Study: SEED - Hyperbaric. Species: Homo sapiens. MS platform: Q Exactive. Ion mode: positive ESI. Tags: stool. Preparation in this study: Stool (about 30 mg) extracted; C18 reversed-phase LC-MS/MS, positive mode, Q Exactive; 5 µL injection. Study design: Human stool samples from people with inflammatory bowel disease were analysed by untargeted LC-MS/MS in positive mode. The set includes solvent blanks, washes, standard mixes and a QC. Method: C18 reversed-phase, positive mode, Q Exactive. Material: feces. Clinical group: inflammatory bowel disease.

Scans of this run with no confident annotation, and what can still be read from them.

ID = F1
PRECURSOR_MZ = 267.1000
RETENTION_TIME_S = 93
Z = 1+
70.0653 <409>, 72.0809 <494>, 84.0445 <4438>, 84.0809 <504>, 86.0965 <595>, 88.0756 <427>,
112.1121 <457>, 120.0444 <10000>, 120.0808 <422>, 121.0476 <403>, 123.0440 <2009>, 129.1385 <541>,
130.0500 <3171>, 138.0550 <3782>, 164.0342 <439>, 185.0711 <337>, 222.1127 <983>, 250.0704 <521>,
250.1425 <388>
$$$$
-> Formula candidates: C9H19N2O5S+ 0.80. Top candidate: [M+H]+ of C9H18N2O5S. Assuming C9H19N2O5S+: peaks explained: 138.0550 C7H8NO2+, 130.0500 C5H8NO3+, 129.1385 C7H17N2+, 123.0440 C7H7O2+, 120.0808 C8H10N+, 120.0444 C7H6NO+, 112.1121 C7H14N+, 88.0756 C4H10NO+, 86.0965 C5H12N+, 84.0809 C5H10N+, 84.0445 C4H6NO+, 72.0809 C4H10N+, 70.0653 C4H8N+. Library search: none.

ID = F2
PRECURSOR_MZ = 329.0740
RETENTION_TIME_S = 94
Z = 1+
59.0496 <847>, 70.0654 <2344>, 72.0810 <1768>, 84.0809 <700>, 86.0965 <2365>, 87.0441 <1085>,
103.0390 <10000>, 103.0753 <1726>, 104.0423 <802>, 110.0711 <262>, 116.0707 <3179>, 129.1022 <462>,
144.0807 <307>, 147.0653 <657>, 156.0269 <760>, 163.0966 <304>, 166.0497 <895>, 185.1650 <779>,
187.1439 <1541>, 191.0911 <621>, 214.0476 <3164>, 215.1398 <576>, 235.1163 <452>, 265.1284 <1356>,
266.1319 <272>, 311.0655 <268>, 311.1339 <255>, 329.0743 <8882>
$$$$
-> Low-mass fragments fit 147.0653 C6H11O4+, 116.0707 C5H10NO2+, 103.0753 C5H11O2+, 103.0390 C4H7O3+, 87.0441 C4H7O2+, 86.0965 C5H12N+, 84.0809 C5H10N+, 72.0810 C4H10N+, 70.0654 C4H8N+, 59.0496 C3H7O+. Possible markers: 86.0965 (leucine or isoleucine immonium), 70.0654 (proline immonium). Formula candidates: C14H14N2NaO6+ 0.39. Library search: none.

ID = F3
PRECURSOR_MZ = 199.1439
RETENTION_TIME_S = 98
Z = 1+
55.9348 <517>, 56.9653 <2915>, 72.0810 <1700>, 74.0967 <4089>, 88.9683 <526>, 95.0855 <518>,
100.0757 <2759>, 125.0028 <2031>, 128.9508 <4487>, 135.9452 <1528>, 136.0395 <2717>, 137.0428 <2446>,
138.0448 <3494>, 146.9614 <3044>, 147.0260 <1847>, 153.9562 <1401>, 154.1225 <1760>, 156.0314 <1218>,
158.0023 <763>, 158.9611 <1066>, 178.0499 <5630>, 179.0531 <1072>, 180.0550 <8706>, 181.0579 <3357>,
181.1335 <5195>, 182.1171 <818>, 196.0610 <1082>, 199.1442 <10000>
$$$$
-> Ion C10H19N2O2+, likely [M+H]+ of C10H18N2O2; structure open. Some main peaks are unassigned, so the spectrum may be mixed.
